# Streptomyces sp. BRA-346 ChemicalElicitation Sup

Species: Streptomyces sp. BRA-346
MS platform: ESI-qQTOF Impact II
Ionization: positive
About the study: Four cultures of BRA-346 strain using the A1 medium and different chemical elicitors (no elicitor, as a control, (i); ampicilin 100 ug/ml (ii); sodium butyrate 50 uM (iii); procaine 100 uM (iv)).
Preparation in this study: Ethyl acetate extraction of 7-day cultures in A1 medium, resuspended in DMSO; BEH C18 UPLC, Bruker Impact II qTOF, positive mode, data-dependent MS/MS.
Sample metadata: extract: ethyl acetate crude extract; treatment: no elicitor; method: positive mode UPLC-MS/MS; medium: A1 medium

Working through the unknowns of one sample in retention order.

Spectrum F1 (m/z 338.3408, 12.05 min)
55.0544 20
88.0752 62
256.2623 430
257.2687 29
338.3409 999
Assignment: Ion formula C22H44NO+; adduct and structure open.

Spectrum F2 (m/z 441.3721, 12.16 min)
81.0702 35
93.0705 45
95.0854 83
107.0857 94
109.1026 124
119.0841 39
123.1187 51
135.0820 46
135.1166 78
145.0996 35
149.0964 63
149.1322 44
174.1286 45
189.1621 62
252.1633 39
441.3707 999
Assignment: Ion formula C30H49O2+; adduct and structure open. Class: Prenol lipids. Confidence 0.99.
Assigned peaks: 81.0702 C6H9+; 93.0705 C7H9+; 95.0854 C7H11+; 107.0857 C8H11+; 135.1166 C10H15+; 149.0964 C10H13O+; 149.1322 C11H17+; 441.3707 precursor
Chance of each structure: 11-oxo-alpha-amyrin, CC1CCC2(C)CCC3(C)C(=CC(=O)C4C5(C)CCC(O)C(C)(C)C5CCC43C)C2C1C as [M+H]+, p=11%; Primulagenin A, CC1(C)CCC2(CO)C(O)CC3(C)C(=CCC4C5(C)CCC(O)C(C)(C)C5CCC43C)C2C1 as [M+H-H2O]+, p=5%; CC(O)(CCC1OC1(C)C)C1CCC2(C)C1C(O)CC1C3(C)CCC(O)C(C)(C)C3CCC12C as [M+H-2H2O]+, p=4%; not listed, p=80%

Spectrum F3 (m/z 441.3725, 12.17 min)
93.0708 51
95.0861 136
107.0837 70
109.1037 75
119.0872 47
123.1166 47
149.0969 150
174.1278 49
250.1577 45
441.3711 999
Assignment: Ion formula C30H49O2+; adduct and structure open. Confidence 1.00.
Assigned peaks: 93.0708 C7H9+; 95.0861 C7H11+; 123.1166 C9H15+; 149.0969 C10H13O+; 441.3711 precursor
Chance of each structure: Protopanaxatriol, CC(C)=CCCC(C)(O)C1CCC2(C)C1C(O)CC1C3(C)CCC(O)C(C)(C)C3C(O)CC12C as [M+H-2H2O]+, p=30%; Dihydroniloticin, CC(CC(O)C1OC1(C)C)C1CCC2(C)C3=CCC4C(C)(C)C(O)CCC4(C)C3CCC12C as [M+H-H2O]+, p=6%; Hispidol B, CC(CC(O)C(O)C(C)(C)O)C1CCC2(C)C3=CCC4C(C)(C)C(O)CCC4(C)C3CCC12C as [M+H-2H2O]+, p=3%; not listed, p=61%

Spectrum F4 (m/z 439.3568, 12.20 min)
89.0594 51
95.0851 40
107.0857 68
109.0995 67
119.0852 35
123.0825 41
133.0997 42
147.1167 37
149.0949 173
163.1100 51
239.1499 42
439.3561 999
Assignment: Best ion formula, uncertain: C30H47O2+.

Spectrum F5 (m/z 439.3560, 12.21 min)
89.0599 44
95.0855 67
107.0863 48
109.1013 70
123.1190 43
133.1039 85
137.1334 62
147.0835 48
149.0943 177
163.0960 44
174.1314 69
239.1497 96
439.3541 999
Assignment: Low-mass fragments fit 109.1013 C8H13+, 95.0855 C7H11+, 89.0599 C4H9O2+. Commonly read as 89.0599 (polyethylene glycol unit), though other structures fit.

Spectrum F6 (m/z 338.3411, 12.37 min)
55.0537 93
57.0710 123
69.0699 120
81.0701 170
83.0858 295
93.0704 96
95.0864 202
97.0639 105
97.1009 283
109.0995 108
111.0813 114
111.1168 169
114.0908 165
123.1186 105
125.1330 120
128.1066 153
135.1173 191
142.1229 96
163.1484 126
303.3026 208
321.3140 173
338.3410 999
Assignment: Ion C22H44NO+, likely [M+H]+ of C22H43NO; structure open. Class: Fatty Acyls. Confidence 0.95.
Assigned peaks: 55.0537 C4H7+; 69.0699 C5H9+; 81.0701 C6H9+; 83.0858 C6H11+; 93.0704 C7H9+; 95.0864 C7H11+; 97.0639 C6H9O+; 97.1009 C7H13+; 111.0813 C7H11O+; 111.1168 C8H15+; 114.0908 C6H12NO+; 125.1330 C9H17+; 128.1066 C7H14NO+; 135.1173 C10H15+; 142.1229 C8H16NO+; 163.1484 C12H19+; 338.3410 precursor

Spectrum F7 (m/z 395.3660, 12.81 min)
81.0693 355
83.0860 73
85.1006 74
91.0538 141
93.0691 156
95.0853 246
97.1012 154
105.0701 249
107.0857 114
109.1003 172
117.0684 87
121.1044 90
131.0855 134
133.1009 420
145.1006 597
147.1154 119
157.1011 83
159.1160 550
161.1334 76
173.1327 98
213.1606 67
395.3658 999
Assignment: Ion C29H47+, likely [M+H-2H2O]+ of C29H50O2; structure open. Class: Steroids and steroid derivatives. Confidence 0.85.
Assigned peaks: 81.0693 C6H9+; 83.0860 C6H11+; 85.1006 C6H13+; 91.0538 C7H7+; 93.0691 C7H9+; 95.0853 C7H11+; 97.1012 C7H13+; 105.0701 C8H9+; 107.0857 C8H11+; 109.1003 C8H13+; 131.0855 C10H11+; 133.1009 C10H13+; 145.1006 C11H13+; 157.1011 C12H13+; 159.1160 C12H15+; 161.1334 C12H17+; 173.1327 C13H17+; 395.3658 precursor

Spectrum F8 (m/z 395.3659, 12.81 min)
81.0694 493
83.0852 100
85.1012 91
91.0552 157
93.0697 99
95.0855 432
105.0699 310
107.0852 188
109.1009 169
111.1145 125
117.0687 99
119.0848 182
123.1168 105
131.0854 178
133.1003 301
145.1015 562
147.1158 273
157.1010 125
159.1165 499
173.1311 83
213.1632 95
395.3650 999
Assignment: Ion C29H47+, likely [M+H-2H2O]+ of C29H50O2; structure open. Class: Steroids and steroid derivatives. Confidence 0.85.
Assigned peaks: 81.0694 C6H9+; 83.0852 C6H11+; 85.1012 C6H13+; 91.0552 C7H7+; 93.0697 C7H9+; 95.0855 C7H11+; 105.0699 C8H9+; 107.0852 C8H11+; 109.1009 C8H13+; 119.0848 C9H11+; 123.1168 C9H15+; 131.0854 C10H11+; 133.1003 C10H13+; 145.1015 C11H13+; 157.1010 C12H13+; 159.1165 C12H15+; 213.1632 C16H21+; 395.3650 precursor

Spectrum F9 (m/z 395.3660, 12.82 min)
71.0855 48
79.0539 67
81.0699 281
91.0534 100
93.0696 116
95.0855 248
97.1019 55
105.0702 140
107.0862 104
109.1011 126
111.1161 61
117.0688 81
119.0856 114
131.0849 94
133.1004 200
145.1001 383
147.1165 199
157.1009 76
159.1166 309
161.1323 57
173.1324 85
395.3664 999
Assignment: Best ion formula, uncertain: C29H47+. Class: Steroids and steroid derivatives. Confidence 0.88.
Assigned peaks: 71.0855 C5H11+; 79.0539 C6H7+; 81.0699 C6H9+; 91.0534 C7H7+; 93.0696 C7H9+; 95.0855 C7H11+; 97.1019 C7H13+; 105.0702 C8H9+; 107.0862 C8H11+; 109.1011 C8H13+; 111.1161 C8H15+; 119.0856 C9H11+; 131.0849 C10H11+; 133.1004 C10H13+; 147.1165 C11H15+; 157.1009 C12H13+; 159.1166 C12H15+; 161.1323 C12H17+; 173.1324 C13H17+; 395.3664 precursor
Chance of each structure: Ikshusterol, CCC(CCC(C)C1CCC2C3C(O)C=C4CC(O)CCC4(C)C3CCC12C)C(C)C as [M+H-2H2O]+, p=19%; Stigmast-4-ene-3,6-diol, CCC(CCC(C)C1CCC2C3CC(O)C4=CC(O)CCC4(C)C3CCC12C)C(C)C as [M+H-2H2O]+, p=4%; CCC(CCC(C)C1CCC2C3C=CC4=CC=CCC4(C)C3CCC12C)C(C)C as [M+H]+, p=4%; not listed, p=73%

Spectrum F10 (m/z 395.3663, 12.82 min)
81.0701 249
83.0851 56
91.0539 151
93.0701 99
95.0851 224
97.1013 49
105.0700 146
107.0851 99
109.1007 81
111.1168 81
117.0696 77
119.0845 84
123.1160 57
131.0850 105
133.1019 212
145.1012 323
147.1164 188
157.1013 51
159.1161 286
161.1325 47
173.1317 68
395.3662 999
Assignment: Ion C29H47+, likely [M+H-2H2O]+ of C29H50O2; structure open. Class: Steroids and steroid derivatives. Confidence 0.85.
Assigned peaks: 81.0701 C6H9+; 83.0851 C6H11+; 91.0539 C7H7+; 93.0701 C7H9+; 95.0851 C7H11+; 97.1013 C7H13+; 105.0700 C8H9+; 107.0851 C8H11+; 109.1007 C8H13+; 111.1168 C8H15+; 117.0696 C9H9+; 119.0845 C9H11+; 123.1160 C9H15+; 131.0850 C10H11+; 133.1019 C10H13+; 145.1012 C11H13+; 147.1164 C11H15+; 157.1013 C12H13+; 159.1161 C12H15+; 161.1325 C12H17+; 173.1317 C13H17+; 395.3662 precursor

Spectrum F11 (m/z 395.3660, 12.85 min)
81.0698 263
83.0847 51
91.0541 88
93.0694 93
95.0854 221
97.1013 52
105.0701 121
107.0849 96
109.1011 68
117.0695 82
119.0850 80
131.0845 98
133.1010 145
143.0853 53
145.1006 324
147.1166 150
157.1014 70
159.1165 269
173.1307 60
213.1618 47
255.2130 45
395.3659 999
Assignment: Ion C29H47+, likely [M+H-2H2O]+ of C29H50O2; structure open. Class: Steroids and steroid derivatives. Confidence 0.85.
Assigned peaks: 81.0698 C6H9+; 83.0847 C6H11+; 91.0541 C7H7+; 93.0694 C7H9+; 95.0854 C7H11+; 97.1013 C7H13+; 105.0701 C8H9+; 107.0849 C8H11+; 109.1011 C8H13+; 117.0695 C9H9+; 119.0850 C9H11+; 131.0845 C10H11+; 133.1010 C10H13+; 143.0853 C11H11+; 145.1006 C11H13+; 147.1166 C11H15+; 157.1014 C12H13+; 159.1165 C12H15+; 395.3659 precursor

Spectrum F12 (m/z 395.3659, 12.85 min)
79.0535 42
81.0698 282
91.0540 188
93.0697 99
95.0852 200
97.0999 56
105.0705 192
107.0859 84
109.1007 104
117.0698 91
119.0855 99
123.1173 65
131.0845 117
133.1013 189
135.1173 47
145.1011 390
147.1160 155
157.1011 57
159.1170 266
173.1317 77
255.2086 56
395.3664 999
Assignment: Ion C29H47+, likely [M+H-2H2O]+ of C29H50O2; structure open. Class: Steroids and steroid derivatives. Confidence 0.85.
Assigned peaks: 79.0535 C6H7+; 81.0698 C6H9+; 91.0540 C7H7+; 93.0697 C7H9+; 95.0852 C7H11+; 105.0705 C8H9+; 107.0859 C8H11+; 109.1007 C8H13+; 117.0698 C9H9+; 119.0855 C9H11+; 123.1173 C9H15+; 131.0845 C10H11+; 133.1013 C10H13+; 135.1173 C10H15+; 145.1011 C11H13+; 147.1160 C11H15+; 157.1011 C12H13+; 159.1170 C12H15+; 173.1317 C13H17+; 395.3664 precursor

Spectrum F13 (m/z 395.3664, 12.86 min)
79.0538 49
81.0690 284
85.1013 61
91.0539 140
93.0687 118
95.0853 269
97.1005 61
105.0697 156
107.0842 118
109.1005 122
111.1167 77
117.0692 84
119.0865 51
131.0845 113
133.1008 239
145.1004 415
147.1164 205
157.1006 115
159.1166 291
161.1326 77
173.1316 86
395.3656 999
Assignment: Ion C29H47+, likely [M+H-2H2O]+ of C29H50O2; structure open. Class: Steroids and steroid derivatives. Confidence 0.85.
Assigned peaks: 79.0538 C6H7+; 81.0690 C6H9+; 85.1013 C6H13+; 91.0539 C7H7+; 95.0853 C7H11+; 97.1005 C7H13+; 105.0697 C8H9+; 109.1005 C8H13+; 111.1167 C8H15+; 117.0692 C9H9+; 119.0865 C9H11+; 133.1008 C10H13+; 145.1004 C11H13+; 147.1164 C11H15+; 157.1006 C12H13+; 159.1166 C12H15+; 161.1326 C12H17+; 173.1316 C13H17+; 395.3656 precursor

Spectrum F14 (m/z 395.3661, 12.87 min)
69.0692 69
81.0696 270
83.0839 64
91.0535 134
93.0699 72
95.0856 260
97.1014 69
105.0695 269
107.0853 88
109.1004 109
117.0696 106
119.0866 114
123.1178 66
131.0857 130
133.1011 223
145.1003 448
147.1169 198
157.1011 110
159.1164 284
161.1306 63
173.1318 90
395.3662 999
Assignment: Best ion formula, uncertain: C29H47+. Class: Steroids and steroid derivatives. Confidence 0.88.
Assigned peaks: 69.0692 C5H9+; 81.0696 C6H9+; 91.0535 C7H7+; 93.0699 C7H9+; 95.0856 C7H11+; 97.1014 C7H13+; 105.0695 C8H9+; 107.0853 C8H11+; 109.1004 C8H13+; 117.0696 C9H9+; 123.1178 C9H15+; 131.0857 C10H11+; 133.1011 C10H13+; 145.1003 C11H13+; 147.1169 C11H15+; 157.1011 C12H13+; 159.1164 C12H15+; 173.1318 C13H17+; 395.3662 precursor
Chance of each structure: Ikshusterol, CCC(CCC(C)C1CCC2C3C(O)C=C4CC(O)CCC4(C)C3CCC12C)C(C)C as [M+H-2H2O]+, p=19%; Stigmast-4-ene-3,6-diol, CCC(CCC(C)C1CCC2C3CC(O)C4=CC(O)CCC4(C)C3CCC12C)C(C)C as [M+H-2H2O]+, p=4%; CCC(CCC(C)C1CCC2C3C=CC4=CC=CCC4(C)C3CCC12C)C(C)C as [M+H]+, p=4%; not listed, p=73%

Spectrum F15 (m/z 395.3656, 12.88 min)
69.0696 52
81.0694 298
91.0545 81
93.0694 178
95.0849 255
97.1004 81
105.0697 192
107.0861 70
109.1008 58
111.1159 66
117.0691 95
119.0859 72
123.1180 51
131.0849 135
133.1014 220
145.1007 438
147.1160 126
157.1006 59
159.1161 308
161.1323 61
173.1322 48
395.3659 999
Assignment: Ion C29H47+, likely [M+H-2H2O]+ of C29H50O2; structure open. Class: Steroids and steroid derivatives. Confidence 0.84.
Assigned peaks: 69.0696 C5H9+; 81.0694 C6H9+; 91.0545 C7H7+; 93.0694 C7H9+; 95.0849 C7H11+; 97.1004 C7H13+; 105.0697 C8H9+; 107.0861 C8H11+; 109.1008 C8H13+; 111.1159 C8H15+; 117.0691 C9H9+; 119.0859 C9H11+; 131.0849 C10H11+; 133.1014 C10H13+; 145.1007 C11H13+; 147.1160 C11H15+; 157.1006 C12H13+; 159.1161 C12H15+; 161.1323 C12H17+; 173.1322 C13H17+; 395.3659 precursor

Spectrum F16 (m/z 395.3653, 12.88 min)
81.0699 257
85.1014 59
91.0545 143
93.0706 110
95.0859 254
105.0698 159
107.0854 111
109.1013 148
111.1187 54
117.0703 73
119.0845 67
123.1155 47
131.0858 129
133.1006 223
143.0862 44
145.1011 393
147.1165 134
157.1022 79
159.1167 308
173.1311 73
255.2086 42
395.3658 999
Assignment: Ion C29H47+, likely [M+H-2H2O]+ of C29H50O2; structure open. Class: Steroids and steroid derivatives. Confidence 0.86.
Assigned peaks: 81.0699 C6H9+; 85.1014 C6H13+; 91.0545 C7H7+; 93.0706 C7H9+; 95.0859 C7H11+; 105.0698 C8H9+; 107.0854 C8H11+; 109.1013 C8H13+; 117.0703 C9H9+; 119.0845 C9H11+; 131.0858 C10H11+; 133.1006 C10H13+; 143.0862 C11H11+; 145.1011 C11H13+; 147.1165 C11H15+; 159.1167 C12H15+; 395.3658 precursor

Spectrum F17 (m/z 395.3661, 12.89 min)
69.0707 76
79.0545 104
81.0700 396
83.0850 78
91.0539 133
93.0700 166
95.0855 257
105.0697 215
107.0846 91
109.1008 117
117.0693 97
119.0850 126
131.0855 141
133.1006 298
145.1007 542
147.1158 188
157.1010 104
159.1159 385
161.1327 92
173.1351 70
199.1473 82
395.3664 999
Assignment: Ion C29H47+, likely [M+H-2H2O]+ of C29H50O2; structure open. Class: Steroids and steroid derivatives. Confidence 0.86.
Assigned peaks: 69.0707 C5H9+; 79.0545 C6H7+; 81.0700 C6H9+; 83.0850 C6H11+; 91.0539 C7H7+; 93.0700 C7H9+; 95.0855 C7H11+; 105.0697 C8H9+; 107.0846 C8H11+; 109.1008 C8H13+; 117.0693 C9H9+; 119.0850 C9H11+; 131.0855 C10H11+; 133.1006 C10H13+; 145.1007 C11H13+; 157.1010 C12H13+; 159.1159 C12H15+; 161.1327 C12H17+; 199.1473 C15H19+; 395.3664 precursor

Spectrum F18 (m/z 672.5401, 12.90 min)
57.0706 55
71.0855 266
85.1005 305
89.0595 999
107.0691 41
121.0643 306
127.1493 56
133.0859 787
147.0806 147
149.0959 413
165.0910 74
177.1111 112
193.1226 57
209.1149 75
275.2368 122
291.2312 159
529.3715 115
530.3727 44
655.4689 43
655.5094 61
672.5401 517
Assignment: Tentatively CCCCCCCCCCCCCCCCCCc1ccc(OCCOCCOCCOCCOCCOCCOCCO)cc1 or a related isomer (C38H70O8, [M+NH4]+). Confidence 0.52.
Assigned peaks: 57.0706 C4H9+; 71.0855 C5H11+; 85.1005 C6H13+; 121.0643 C8H9O+; 147.0806 C10H11O+; 149.0959 C10H13O+; 165.0910 C10H13O2+; 193.1226 C12H17O2+; 275.2368 C19H31O+; 291.2312 C19H31O2+; 672.5401 precursor
Chance of each structure for C38H70O8 [M+NH4]+: CCCCCCCCCCCCCCCCCCc1ccc(OCCOCCOCCOCCOCCOCCOCCO)cc1, p=8%; CCCCCCCCCOCCOCCOCCOCCOCCOCCOCCOc1ccc(CCCCCCCCC)cc1 (in silico), p=3%; not listed, p=89%

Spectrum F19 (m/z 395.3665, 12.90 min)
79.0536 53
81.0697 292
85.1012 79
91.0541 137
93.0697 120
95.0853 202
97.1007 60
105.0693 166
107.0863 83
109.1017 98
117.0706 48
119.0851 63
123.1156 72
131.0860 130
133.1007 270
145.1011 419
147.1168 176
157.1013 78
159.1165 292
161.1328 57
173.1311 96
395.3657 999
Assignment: Ion C29H47+, likely [M+H-2H2O]+ of C29H50O2; structure open. Class: Steroids and steroid derivatives. Confidence 0.85.
Assigned peaks: 79.0536 C6H7+; 81.0697 C6H9+; 85.1012 C6H13+; 91.0541 C7H7+; 93.0697 C7H9+; 95.0853 C7H11+; 97.1007 C7H13+; 105.0693 C8H9+; 107.0863 C8H11+; 109.1017 C8H13+; 117.0706 C9H9+; 119.0851 C9H11+; 131.0860 C10H11+; 133.1007 C10H13+; 145.1011 C11H13+; 147.1168 C11H15+; 157.1013 C12H13+; 159.1165 C12H15+; 161.1328 C12H17+; 395.3657 precursor

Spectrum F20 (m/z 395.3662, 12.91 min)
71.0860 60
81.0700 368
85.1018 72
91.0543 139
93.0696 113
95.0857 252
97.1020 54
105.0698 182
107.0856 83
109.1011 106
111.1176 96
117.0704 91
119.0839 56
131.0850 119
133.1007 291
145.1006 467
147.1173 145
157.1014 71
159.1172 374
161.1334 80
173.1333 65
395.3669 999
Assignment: Ion C29H47+, likely [M+H-2H2O]+ of C29H50O2; structure open. Class: Steroids and steroid derivatives. Confidence 0.85.
Assigned peaks: 71.0860 C5H11+; 81.0700 C6H9+; 85.1018 C6H13+; 91.0543 C7H7+; 93.0696 C7H9+; 95.0857 C7H11+; 97.1020 C7H13+; 105.0698 C8H9+; 107.0856 C8H11+; 109.1011 C8H13+; 111.1176 C8H15+; 117.0704 C9H9+; 131.0850 C10H11+; 133.1007 C10H13+; 145.1006 C11H13+; 147.1173 C11H15+; 157.1014 C12H13+; 159.1172 C12H15+; 161.1334 C12H17+; 173.1333 C13H17+; 395.3669 precursor

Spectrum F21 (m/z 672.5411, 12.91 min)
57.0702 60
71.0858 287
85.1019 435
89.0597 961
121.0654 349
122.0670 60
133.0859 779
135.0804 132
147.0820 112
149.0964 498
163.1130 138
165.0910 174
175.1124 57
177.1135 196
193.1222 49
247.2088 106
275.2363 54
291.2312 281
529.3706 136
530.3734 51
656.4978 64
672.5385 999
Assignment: Tentatively CCCCCCCCCCCCCCCCCCc1ccc(OCCOCCOCCOCCOCCOCCOCCO)cc1 or a related isomer (C38H70O8, [M+NH4]+). Confidence 0.52.
Assigned peaks: 57.0702 C4H9+; 71.0858 C5H11+; 85.1019 C6H13+; 121.0654 C8H9O+; 135.0804 C9H11O+; 149.0964 C10H13O+; 165.0910 C10H13O2+; 175.1124 C12H15O+; 193.1222 C12H17O2+; 275.2363 C19H31O+; 291.2312 C19H31O2+; 672.5385 precursor
Chance of each structure for C38H70O8 [M+NH4]+: CCCCCCCCCCCCCCCCCCc1ccc(OCCOCCOCCOCCOCCOCCOCCO)cc1, p=8%; CCCCCCCCCOCCOCCOCCOCCOCCOCCOCCOc1ccc(CCCCCCCCC)cc1 (in silico), p=3%; not listed, p=89%

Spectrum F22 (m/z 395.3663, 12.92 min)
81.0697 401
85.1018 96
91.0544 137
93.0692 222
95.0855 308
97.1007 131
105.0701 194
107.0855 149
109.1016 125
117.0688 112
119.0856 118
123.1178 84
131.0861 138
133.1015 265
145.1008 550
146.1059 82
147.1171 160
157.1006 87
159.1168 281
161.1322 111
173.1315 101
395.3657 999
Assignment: Ion C29H47+, likely [M+H-2H2O]+ of C29H50O2; structure open. Class: Steroids and steroid derivatives. Confidence 0.85.
Assigned peaks: 81.0697 C6H9+; 85.1018 C6H13+; 91.0544 C7H7+; 93.0692 C7H9+; 95.0855 C7H11+; 97.1007 C7H13+; 105.0701 C8H9+; 107.0855 C8H11+; 109.1016 C8H13+; 119.0856 C9H11+; 123.1178 C9H15+; 131.0861 C10H11+; 133.1015 C10H13+; 145.1008 C11H13+; 147.1171 C11H15+; 157.1006 C12H13+; 159.1168 C12H15+; 161.1322 C12H17+; 395.3657 precursor
